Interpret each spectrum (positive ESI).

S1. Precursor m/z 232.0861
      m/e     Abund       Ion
  80.0515      0.03
  94.0509      0.03
  96.0797      0.05 C6H10N+
 104.1087      0.03
 126.0523      0.02
 127.0330      0.09
 142.0855      0.06 C7H12NO2+
 144.0647      0.05 C6H10NO3+
 158.0816      0.05 C7H12NO3+
 168.0644      0.03
 172.0611      0.28 C7H10NO4+
 172.0778      0.05
 173.0636      0.03
 186.0768      1.00 C8H12NO4+
 186.1059      0.06
 187.0790      0.13
 198.0708      0.02
 232.0859      0.06
Interpretation: Likely formula C9H13NO6 ([M+H]+, ion C9H14NO6+). This scan alone may not settle the call. RT = 0.9 min

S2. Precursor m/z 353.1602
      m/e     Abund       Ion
  84.0838      0.18
  85.0280      0.18 C4H5O2+
 128.0676      0.20
 130.0869      0.26 C6H12NO2+
 147.0782      0.33 C5H11N2O3+
 148.0599      0.18 C5H10NO4+
 174.0755      0.26 C7H12NO4+
 188.0915      0.23 C8H14NO4+
 208.0581      0.49
 236.1486      0.58 C10H22NO5+
 268.1270      0.30
 269.1186      0.55
 281.1036      0.19
 281.1166      0.23 C13H17N2O5+
 299.1232      0.22 C13H19N2O6+
 317.1340      1.00 C13H21N2O7+
 318.1382      0.23
 335.1471      0.21 C13H23N2O8+
Interpretation: Tentative composition C13H25N2O9+. RT = 0.9 min

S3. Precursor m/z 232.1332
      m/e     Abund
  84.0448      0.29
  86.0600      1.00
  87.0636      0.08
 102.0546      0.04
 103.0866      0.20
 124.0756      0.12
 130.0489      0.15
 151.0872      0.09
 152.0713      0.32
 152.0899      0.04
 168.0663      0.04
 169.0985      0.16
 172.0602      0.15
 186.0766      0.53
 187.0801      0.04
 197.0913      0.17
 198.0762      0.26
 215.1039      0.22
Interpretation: Mass differences fit NH3 to 215.1039. Formula candidates: C9H18N3O4+, score 0.63. Top candidate: [M+H]+ of C9H17N3O4. If C9H18N3O4+: peaks explained: 215.1039 C9H15N2O4+, 197.0913 C9H13N2O3+, 186.0766 C8H12NO4+, 172.0602 C7H10NO4+, 169.0985 C8H13N2O2+, 152.0713 C8H10NO2+, 151.0872 C8H11N2O+, 130.0489 C5H8NO3+, 124.0756 C7H10NO+, 103.0866 C4H11N2O+, 86.0600 C4H8NO+, 84.0448 C4H6NO+. RT = 1.0 min

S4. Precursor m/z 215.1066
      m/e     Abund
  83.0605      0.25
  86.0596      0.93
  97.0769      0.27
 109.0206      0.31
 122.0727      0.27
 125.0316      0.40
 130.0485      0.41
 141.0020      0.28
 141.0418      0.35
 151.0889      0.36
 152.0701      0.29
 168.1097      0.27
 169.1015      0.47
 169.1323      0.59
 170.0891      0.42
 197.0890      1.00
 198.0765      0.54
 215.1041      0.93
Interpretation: Tentative composition C9H15N2O4+. This scan alone may not settle the call. RT = 1.0 min

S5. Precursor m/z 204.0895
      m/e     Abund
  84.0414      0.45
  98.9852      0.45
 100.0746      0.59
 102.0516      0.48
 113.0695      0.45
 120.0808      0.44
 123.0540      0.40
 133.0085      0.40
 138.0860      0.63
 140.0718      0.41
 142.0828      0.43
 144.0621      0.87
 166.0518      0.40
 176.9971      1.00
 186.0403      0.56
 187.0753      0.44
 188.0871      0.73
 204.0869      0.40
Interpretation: Mass differences fit CH2O2 + H2O to 140.0718. RT = 1.0 min

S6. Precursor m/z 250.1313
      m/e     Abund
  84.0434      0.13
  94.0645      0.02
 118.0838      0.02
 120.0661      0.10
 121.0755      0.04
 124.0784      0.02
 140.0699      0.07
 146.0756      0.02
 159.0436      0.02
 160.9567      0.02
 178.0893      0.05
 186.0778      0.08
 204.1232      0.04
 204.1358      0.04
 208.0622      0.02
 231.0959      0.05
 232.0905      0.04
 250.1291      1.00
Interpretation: Mass differences fit CH2O2 to 204.1232. Formula candidates: C10H20NO6+, score 0.62. Top candidate: [M+H]+ of C10H19NO6. If C10H20NO6+: fragment formulas: 204.1232 C9H18NO4+, 186.0778 C8H12NO4+, 140.0699 C7H10NO2+, 120.0661 C4H10NO3+, 94.0645 C6H8N+, 84.0434 C4H6NO+. RT = 1.0 min

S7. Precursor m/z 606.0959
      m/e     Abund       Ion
  97.0275      0.08 C5H5O2+
  98.9852      0.03
 136.0625      0.03
 138.0565      0.09 C7H8NO2+
 144.0654      0.08 C6H10NO3+
 152.0565      1.00
 152.0831      0.13
 152.0937      0.04
 153.0391      0.06
 153.0518      0.07 C3H9N2O5+
 156.0653      0.03
 168.0661      0.03
 186.0791      0.05
 204.0884      0.16
 286.1153      0.03
 318.9386      0.02
 444.0307      0.80
 445.0373      0.15
Interpretation: Tentatively Guanosine diphosphate mannose, Nc1nc2c(ncn2C2OC(COP(=O)(O)OP(=O)(O)OC3OC(CO)C(O)C(O)C3O)C(O)C2O)c(=O)[nH]1 or a related isomer (C16H25N5O16P2, [M+H]+). This scan alone may not settle the call. RT = 1.1 min.
Ranked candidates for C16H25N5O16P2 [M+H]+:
- Guanosine diphosphate mannose, Nc1nc2c(ncn2C2OC(COP(=O)(O)OP(=O)(O)OC3OC(CO)C(O)C(O)C3O)C(O)C2O)c(=O)[nH]1: 40%
- N=c1nc(O)c2ncn(C3OC(COP(=O)(O)OP(=O)(O)OC4(CO)OCC(O)C(O)C4O)C(O)C3O)c2[nH]1: 3%
- none of these: 57%

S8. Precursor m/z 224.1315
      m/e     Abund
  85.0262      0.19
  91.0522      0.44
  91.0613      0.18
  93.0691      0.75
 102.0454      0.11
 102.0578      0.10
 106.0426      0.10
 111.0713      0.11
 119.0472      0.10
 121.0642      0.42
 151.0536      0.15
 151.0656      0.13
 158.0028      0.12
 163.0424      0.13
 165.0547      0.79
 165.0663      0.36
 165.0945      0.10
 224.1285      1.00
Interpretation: Tentative composition C12H18NO3+. RT = 1.1 min

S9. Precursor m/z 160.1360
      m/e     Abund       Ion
  83.0466      0.04
  84.0447      0.34 C4H6NO+
  84.0569      0.05
  85.0295      0.05 C4H5O2+
  85.0733      0.05
  86.0801      0.05
  98.0568      0.05
  98.9852      0.05
 101.0599      1.00 C5H9O2+
 102.0547      0.04 C4H8NO2+
 104.9734      0.05
 112.0757      0.36 C6H10NO+
 117.0530      0.05
 120.9657      0.06
 130.0519      0.08
 157.0965      0.10
 158.1045      0.22
 160.1340      0.80 C8H18NO2+ (precursor)
Interpretation: Tentative composition C8H18NO2+. RT = 1.2 min.
Ranked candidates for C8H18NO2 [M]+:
- methacholine, CC(=O)OC(C)C[N+](C)(C)C: 10%
- none of these: 90%

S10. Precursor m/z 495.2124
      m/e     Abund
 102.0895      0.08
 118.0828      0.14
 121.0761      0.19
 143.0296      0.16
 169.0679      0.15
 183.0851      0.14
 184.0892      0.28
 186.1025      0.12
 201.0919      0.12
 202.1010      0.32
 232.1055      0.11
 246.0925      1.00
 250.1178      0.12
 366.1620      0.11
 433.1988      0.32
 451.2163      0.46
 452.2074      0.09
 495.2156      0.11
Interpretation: Mass differences fit CO2 to 451.2163, C5H7NO3 to 366.1620. RT = 1.2 min

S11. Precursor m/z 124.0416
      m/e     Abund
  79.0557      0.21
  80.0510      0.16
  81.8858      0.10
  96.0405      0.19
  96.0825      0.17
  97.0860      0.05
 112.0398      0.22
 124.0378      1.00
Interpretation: Mass differences fit CO2 to 80.0510. By mass alone: 80.0510 C5H6N+. RT = 1.3 min

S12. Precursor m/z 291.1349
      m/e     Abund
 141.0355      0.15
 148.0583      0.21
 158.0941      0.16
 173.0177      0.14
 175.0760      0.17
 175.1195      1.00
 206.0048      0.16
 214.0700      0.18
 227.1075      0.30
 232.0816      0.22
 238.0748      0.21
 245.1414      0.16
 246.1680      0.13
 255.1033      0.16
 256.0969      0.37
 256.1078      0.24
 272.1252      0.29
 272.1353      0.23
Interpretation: Tentative composition C10H19N4O6+. This scan alone may not settle the call. RT = 1.3 min

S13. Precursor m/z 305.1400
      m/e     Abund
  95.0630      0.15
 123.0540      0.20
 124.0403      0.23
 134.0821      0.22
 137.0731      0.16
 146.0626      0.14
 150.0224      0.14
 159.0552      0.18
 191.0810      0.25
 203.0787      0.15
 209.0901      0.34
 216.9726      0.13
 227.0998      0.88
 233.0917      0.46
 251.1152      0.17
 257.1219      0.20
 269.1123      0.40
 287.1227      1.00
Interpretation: Unassigned. RT = 1.3 min

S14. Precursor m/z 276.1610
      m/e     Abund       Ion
  84.0447      0.54 C4H6NO+
 100.0769      0.51 C5H10NO+
 112.0761      0.52 C6H10NO+
 129.1017      1.00 C6H13N2O+
 130.0499      0.28 C5H8NO3+
 130.0879      0.12 C6H12NO2+
 147.1116      0.39 C6H15N2O2+
 153.1046      0.22
 176.9847      0.62
 182.0818      0.13 C9H12NO3+
 194.9989      0.14
 195.1131      0.86 C10H15N2O2+
 219.0331      0.14
 240.1353      0.30 C11H18N3O3+
 241.1188      0.17 C11H17N2O4+
 241.1370      0.19
 258.1460      0.70 C11H20N3O4+
 259.1312      0.25 C11H19N2O5+
Interpretation: Tentative composition C11H22N3O5+. This scan alone may not settle the call. RT = 1.3 min.
Ranked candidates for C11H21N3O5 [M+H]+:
- NC(CCCCNC(=O)CCC(N)C(=O)O)C(=O)O: 5%
- H-Glu-Lys-OH, NCCCCC(NC(=O)C(N)CCC(=O)O)C(=O)O: 5%
- none of these: 90%

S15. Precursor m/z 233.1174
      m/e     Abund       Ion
  84.0452      0.78 C4H6NO+
  86.0603      0.53 C4H8NO+
  87.0439      0.72 C4H7O2+
  87.0537      0.11 C3H7N2O+
  98.0615      0.09 C5H8NO+
 104.0715      0.67 C4H10NO2+
 124.9999      0.12 C4HN2O3+
 130.0558      0.21
 165.1035      0.12
 170.0800      0.58 C8H12NO3+
 170.0921      0.21
 187.1108      0.10
 197.0960      0.10
 198.0769      0.97 C9H12NO4+
 216.0875      1.00 C9H14NO5+
 216.1261      0.11
 217.0934      0.16
 218.0876      0.10
Interpretation: Tentative composition C9H17N2O5+. Class: Carboxylic acids and derivatives. RT = 1.4 min.
Ranked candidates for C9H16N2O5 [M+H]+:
- gamma-Glutamyl-GABA, NC(CCC(=O)NCCCC(=O)O)C(=O)O: 39%
- gamma-Glutamyl-2-aminobutyric acid, CCC(NC(=O)CCC(N)C(=O)O)C(=O)O: 5%
- none of these: 56%

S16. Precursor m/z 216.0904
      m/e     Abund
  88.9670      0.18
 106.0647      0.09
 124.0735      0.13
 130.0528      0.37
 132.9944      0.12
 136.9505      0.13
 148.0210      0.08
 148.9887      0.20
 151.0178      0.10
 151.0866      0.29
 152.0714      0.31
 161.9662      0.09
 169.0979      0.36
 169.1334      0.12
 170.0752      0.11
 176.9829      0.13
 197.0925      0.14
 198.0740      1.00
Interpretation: Tentative composition C9H14NO5+. This scan alone may not settle the call. RT = 1.5 min

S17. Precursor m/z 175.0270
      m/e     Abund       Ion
  87.0072      0.06 C3H3O3+
  88.0154      0.06
 111.0078      1.00 C5H3O3+
 112.0106      0.06
 112.0204      0.07
 112.0431      0.07
 115.0008      0.10 C4H3O4+
 115.0132      0.08
 125.0053      0.14
 129.0177      0.33 C5H5O4+
 130.0223      0.05
 131.9724      0.06
 139.0052      0.30
 139.0157      0.06
 139.0735      0.06
 140.0050      0.16
 147.9801      0.06
 148.0285      0.08
Interpretation: Likely formula C6H6O6 ([M+H]+, ion C6H7O6+). RT = 1.6 min

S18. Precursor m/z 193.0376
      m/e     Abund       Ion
  87.0048      0.15
  96.0540      0.04
 107.0495      0.21
 110.0765      0.05
 111.0075      0.54 C5H3O3+
 115.0032      0.12 C4H3O4+
 129.0181      1.00 C5H5O4+
 129.9084      0.05
 130.0223      0.09
 135.0453      0.39
 139.0034      0.80
 140.0054      0.12
 147.0263      0.04
 151.0273      0.05
 157.0121      0.41 C6H5O5+
 171.0240      0.05
 175.0271      0.06
 176.0696      0.04
Interpretation: [M+H]+ of C6H8O7; best candidate, uncertain: Citric acid, O=C(O)CC(O)(CC(=O)O)C(=O)O. This scan alone may not settle the call. RT = 1.6 min.
Ranked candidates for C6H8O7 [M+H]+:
- Citric acid, O=C(O)CC(O)(CC(=O)O)C(=O)O: 53%
- none of these: 47%

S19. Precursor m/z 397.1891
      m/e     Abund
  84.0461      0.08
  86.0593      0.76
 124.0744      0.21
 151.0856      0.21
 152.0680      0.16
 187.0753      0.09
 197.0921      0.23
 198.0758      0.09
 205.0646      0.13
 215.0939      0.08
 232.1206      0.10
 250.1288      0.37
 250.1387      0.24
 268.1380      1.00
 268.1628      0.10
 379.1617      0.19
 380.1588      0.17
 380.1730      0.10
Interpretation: Mass differences fit NH3 to 380.1588. By mass alone: 86.0593 C4H8NO+, 84.0461 C4H6NO+. RT = 1.6 min

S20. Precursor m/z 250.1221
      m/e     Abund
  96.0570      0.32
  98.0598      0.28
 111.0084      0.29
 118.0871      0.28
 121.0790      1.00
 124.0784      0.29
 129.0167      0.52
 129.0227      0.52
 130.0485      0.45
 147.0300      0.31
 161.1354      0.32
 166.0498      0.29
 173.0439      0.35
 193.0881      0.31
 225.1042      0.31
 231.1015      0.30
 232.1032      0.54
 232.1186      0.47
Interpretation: Tentative composition C12H16N3O3+. This scan alone may not settle the call. RT = 1.6 min

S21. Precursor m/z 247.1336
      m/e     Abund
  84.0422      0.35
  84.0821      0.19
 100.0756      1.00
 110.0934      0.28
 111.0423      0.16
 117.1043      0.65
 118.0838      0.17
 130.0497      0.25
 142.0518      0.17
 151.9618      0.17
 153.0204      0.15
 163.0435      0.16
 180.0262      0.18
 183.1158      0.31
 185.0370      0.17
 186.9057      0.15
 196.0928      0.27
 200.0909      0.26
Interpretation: Mass differences fit CH2O2 + H2O to 183.1158. By mass alone: 84.0821 C5H10N+. Possible markers: 84.0821 (lysine or pipecolate immonium). RT = 1.6 min

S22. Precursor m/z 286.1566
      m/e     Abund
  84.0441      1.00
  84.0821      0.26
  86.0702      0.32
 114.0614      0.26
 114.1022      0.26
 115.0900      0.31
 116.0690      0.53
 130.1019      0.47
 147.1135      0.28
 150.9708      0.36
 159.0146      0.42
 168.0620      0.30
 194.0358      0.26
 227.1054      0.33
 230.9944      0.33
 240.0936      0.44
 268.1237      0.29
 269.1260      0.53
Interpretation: Mass differences fit NH3 to 269.1260. By mass alone: 116.0690 C5H10NO2+, 84.0821 C5H10N+. Possible markers: 84.0821 (lysine or pipecolate immonium). Formula candidates: C16H20N3O2+, score 0.42. RT = 1.7 min

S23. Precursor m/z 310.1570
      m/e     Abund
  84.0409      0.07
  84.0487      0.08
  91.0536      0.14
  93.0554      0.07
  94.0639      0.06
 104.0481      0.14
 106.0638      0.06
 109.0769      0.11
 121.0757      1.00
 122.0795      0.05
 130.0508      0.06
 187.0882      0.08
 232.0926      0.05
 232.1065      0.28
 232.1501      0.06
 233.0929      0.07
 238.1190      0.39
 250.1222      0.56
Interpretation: Mass differences fit C6H6 to 232.1065. By mass alone: 109.0769 C6H9N2+. RT = 1.7 min

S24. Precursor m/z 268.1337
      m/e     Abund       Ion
  84.0446      0.27 C4H6NO+
  93.0568      0.05
  94.0651      0.82  C6H8N+
  95.0689      0.08
 104.0490      0.14  C7H6N+
 106.0648      0.15  C7H8N+
 121.0764      1.00 C7H9N2+
 122.0597      0.38 C7H8NO+
 122.0802      0.08
 123.0682      0.25
 130.0492      0.23 C5H8NO3+
 137.0453      0.16
 175.0871      0.07 C10H11N2O+
 187.0871      0.08 C11H11N2O+
 232.1089      0.53 C12H14N3O2+
 233.0935      0.18 C12H13N2O3+
 233.1109      0.11
 250.1194      0.19 C12H16N3O3+
Interpretation: [M+H]+ of C12H17N3O4; best candidate, uncertain: Agaritine, NC(CCC(=O)NNc1ccc(CO)cc1)C(=O)O. Class: Carboxylic acids and derivatives. RT = 1.7 min.
Ranked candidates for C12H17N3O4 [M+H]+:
- Agaritine, NC(CCC(=O)NNc1ccc(CO)cc1)C(=O)O: 51%
- none of these: 49%

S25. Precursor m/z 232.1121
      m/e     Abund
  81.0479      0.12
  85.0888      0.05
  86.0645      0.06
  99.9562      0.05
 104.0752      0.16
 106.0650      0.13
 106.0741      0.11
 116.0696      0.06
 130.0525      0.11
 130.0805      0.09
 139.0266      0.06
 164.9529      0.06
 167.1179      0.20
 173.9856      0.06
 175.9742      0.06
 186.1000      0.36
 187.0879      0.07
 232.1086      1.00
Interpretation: Tentative composition C12H14N3O2+. This scan alone may not settle the call. RT = 1.8 min
